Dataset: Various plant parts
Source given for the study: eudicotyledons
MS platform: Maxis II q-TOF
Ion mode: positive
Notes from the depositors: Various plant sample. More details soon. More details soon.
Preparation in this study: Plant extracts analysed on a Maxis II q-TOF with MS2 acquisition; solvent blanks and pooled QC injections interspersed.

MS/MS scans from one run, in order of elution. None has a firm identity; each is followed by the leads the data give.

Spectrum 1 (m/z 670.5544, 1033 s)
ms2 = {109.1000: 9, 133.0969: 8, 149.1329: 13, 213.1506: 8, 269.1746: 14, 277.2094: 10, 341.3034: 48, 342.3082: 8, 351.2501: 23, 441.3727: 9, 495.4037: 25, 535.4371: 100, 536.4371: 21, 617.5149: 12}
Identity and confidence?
Tentative composition C39H76NO7+. A better scan would help confirm this. Estimated probability 0.78.
Assigned peaks: 109.1000 C8H13+; 149.1329 C11H17+; 269.1746 C15H25O4+; 341.3034 C21H41O3+; 351.2501 C21H35O4+; 495.4037 C30H55O5+; 617.5149 C39H69O5+ (2 H2O + NH3 lost)

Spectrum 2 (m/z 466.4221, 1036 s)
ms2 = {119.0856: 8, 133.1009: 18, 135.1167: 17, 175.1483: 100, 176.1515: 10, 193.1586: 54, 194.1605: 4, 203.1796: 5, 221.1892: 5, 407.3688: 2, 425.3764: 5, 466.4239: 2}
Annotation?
Ion C29H56NO3+, likely [M+NH4]+ of C29H52O3; structure open. Estimated probability 0.82.
Candidates for C29H52O3 [M+NH4]+, with the chance of each: CCCCCCCCCCCCCCCC(=O)OC1CC(C)=C(CCC(C)=O)C(C)(C)C1 (in silico) 11%; other 89%
Assigned peaks: 119.0856 C9H11+; 175.1483 C13H19+; 193.1586 C13H21O+; 203.1796 C15H23+; 221.1892 C15H25O+; 466.4239 precursor

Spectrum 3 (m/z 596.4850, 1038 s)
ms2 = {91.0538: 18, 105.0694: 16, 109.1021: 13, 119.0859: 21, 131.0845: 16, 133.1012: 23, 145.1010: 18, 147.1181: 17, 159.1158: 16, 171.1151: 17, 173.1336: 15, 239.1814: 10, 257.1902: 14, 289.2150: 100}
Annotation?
Ion C35H66NO6+, likely [M+NH4]+ of C35H62O6; structure open. Estimated probability 0.83.
Assigned peaks: 91.0538 C7H7+; 105.0694 C8H9+; 119.0859 C9H11+; 131.0845 C10H11+; 257.1902 C18H25O+; 289.2150 C19H29O2+

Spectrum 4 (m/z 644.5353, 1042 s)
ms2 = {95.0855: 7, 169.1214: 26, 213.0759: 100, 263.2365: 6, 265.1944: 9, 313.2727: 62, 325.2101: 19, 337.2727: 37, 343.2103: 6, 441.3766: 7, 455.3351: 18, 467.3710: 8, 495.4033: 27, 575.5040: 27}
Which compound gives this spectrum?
Tentative composition C42H71NNaO2+. This ion alone may not settle the call. Estimated probability 0.82.
Assigned peaks: 95.0855 C7H11+; 169.1214 C10H17O2+; 213.0759 C11H12NNaO2+•; 263.2365 C18H31O+; 265.1944 C20H25+; 337.2727 C22H36NNa+•

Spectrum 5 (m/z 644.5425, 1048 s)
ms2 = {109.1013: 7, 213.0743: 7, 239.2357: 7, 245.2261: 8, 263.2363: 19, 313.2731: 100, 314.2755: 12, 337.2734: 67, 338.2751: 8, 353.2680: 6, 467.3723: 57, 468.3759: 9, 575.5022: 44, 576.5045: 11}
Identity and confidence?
Tentative composition C37H74NO7+.
Assigned peaks: 109.1013 C8H13+; 213.0743 C10H13O5+; 239.2357 C16H31O+; 245.2261 C18H29+; 263.2363 C18H31O+; 313.2731 C19H37O3+; 337.2734 C21H37O3+; 353.2680 C21H37O4+

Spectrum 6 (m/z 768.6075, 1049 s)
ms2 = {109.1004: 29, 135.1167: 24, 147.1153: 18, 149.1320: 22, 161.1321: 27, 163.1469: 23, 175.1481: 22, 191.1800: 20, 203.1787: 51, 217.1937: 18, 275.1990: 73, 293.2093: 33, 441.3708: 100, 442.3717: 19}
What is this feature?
Ion C48H82NO6+, likely [M+NH4]+ of C48H78O6; structure open. Estimated probability 0.86.
Assigned peaks: 109.1004 C8H13+; 149.1320 C11H17+; 163.1469 C12H19+; 175.1481 C13H19+; 191.1800 C14H23+; 203.1787 C15H23+; 217.1937 C16H25+; 275.1990 C18H27O2+; 293.2093 C18H29O3+; 441.3708 C30H49O2+

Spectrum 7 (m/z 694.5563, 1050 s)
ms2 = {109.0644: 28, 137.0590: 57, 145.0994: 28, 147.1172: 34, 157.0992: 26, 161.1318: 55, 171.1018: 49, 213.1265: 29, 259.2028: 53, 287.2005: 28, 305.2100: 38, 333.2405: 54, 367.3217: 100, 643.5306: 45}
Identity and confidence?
Tentative composition C41H76NO7+. Estimated probability 0.54.
Assigned peaks: 109.0644 C7H9O+; 137.0590 C8H9O2+; 171.1018 C9H15O3+; 213.1265 C15H17O+; 287.2005 C19H27O2+; 305.2100 C19H29O3+; 333.2405 C21H33O3+

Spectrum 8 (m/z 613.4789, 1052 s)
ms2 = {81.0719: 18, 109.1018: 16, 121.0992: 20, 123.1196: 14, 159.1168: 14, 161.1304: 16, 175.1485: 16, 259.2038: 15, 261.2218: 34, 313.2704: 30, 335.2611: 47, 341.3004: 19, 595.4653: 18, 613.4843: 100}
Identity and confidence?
Tentative composition C39H65O5+.

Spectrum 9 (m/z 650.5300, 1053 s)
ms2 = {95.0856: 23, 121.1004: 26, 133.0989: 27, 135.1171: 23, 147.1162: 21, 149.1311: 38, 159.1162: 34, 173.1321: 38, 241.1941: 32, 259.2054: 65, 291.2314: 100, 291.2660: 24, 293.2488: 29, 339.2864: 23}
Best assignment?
Ion C39H72NO6+, likely [M+NH4]+ of C39H68O6; structure open. Estimated probability 0.79.
Assigned peaks: 95.0856 C7H11+; 149.1311 C11H17+; 173.1321 C13H17+; 241.1941 C18H25+; 259.2054 C18H27O+; 291.2314 C19H31O2+; 291.2660 C20H35O+; 339.2864 C21H39O3+

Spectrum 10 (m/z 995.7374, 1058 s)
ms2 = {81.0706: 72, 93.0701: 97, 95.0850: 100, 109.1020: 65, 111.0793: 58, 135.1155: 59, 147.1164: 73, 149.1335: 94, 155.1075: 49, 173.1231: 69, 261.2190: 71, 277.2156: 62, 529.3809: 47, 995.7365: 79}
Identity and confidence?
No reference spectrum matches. No confident formula. Fragments with one fitting formula: 95.0850 C7H11+, 93.0701 C7H9+, 81.0706 C6H9+.

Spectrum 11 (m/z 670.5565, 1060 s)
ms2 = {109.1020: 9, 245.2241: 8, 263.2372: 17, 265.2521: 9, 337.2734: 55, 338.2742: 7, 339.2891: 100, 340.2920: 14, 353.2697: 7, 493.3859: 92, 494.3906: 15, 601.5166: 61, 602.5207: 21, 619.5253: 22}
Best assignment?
Ion C39H76NO7+, likely [M+NH4]+ of C39H72O7; structure open.

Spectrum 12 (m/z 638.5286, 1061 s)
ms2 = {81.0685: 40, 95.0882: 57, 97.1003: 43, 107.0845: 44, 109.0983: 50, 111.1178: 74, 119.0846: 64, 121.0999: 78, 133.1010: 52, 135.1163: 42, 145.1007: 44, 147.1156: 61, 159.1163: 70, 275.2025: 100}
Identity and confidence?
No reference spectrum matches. No confident formula. Fragments with one fitting formula: 119.0846 C9H11+, 107.0845 C8H11+, 97.1003 C7H13+.

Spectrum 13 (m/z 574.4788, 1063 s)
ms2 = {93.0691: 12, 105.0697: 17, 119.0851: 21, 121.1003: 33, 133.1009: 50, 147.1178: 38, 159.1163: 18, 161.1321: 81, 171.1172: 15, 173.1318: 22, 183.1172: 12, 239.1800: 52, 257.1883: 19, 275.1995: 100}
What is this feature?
Tentatively CCC=CCC=CCC=CCC=CCC=CCCCC(=O)OC(CCCCCCCCC)CCCCCC(=O)O or a related isomer (C36H60O4, [M+NH4]+). Estimated probability 0.50.
Assigned peaks: 93.0691 C7H9+; 105.0697 C8H9+; 119.0851 C9H11+; 171.1172 C13H15+; 173.1318 C13H17+; 183.1172 C14H15+; 239.1800 C18H23+; 257.1883 C18H25O+; 275.1995 C18H27O2+

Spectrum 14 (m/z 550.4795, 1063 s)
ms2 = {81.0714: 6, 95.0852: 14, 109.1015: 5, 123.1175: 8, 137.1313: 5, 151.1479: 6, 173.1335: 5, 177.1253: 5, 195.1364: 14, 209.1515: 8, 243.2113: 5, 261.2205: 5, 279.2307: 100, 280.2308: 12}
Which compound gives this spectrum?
Ion C34H64NO4+, likely [M+NH4]+ of C34H60O4; structure open. Estimated probability 0.77.
Candidates for C34H60O4 [M+NH4]+, with the chance of each: CCC=CCC=CCC=CCCCCCCCC(=O)OC(CCC)CCCCCCCCCCCC(=O)O 10%; CCC=CCC=CCC=CCCCCCCCC(=O)OC(CCCCCCCCCCCCC)CC(=O)O 7%; CCC=CCC=CCC=CCCCCCCCC(=O)OC(CCCCCCCCC)CCCCCC(=O)O 7%; CCC=CCC=CCC=CCCCCCCCC(=O)OC(CCCCCCCC)CCCCCCC(=O)O 6%; CCC=CCC=CCC=CCCCCCCCC(=O)OC(CCCCC)CCCCCCCCCC(=O)O 6%; other 64%
Assigned peaks: 95.0852 C7H11+; 109.1015 C8H13+; 137.1313 C10H17+; 151.1479 C11H19+; 195.1364 C12H19O2+; 243.2113 C18H27+; 261.2205 C18H29O+; 279.2307 C18H31O2+

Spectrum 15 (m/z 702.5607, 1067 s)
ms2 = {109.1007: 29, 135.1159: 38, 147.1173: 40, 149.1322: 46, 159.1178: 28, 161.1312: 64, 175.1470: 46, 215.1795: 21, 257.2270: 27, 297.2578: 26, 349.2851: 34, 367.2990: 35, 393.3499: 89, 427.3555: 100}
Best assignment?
Tentative composition C43H76NO6+. Estimated probability 0.84.
Assigned peaks: 109.1007 C8H13+; 149.1322 C11H17+; 175.1470 C13H19+; 215.1795 C16H23+; 257.2270 C19H29+; 297.2578 C22H33+; 367.2990 C26H39O+; 393.3499 C29H45+; 427.3555 C29H47O2+
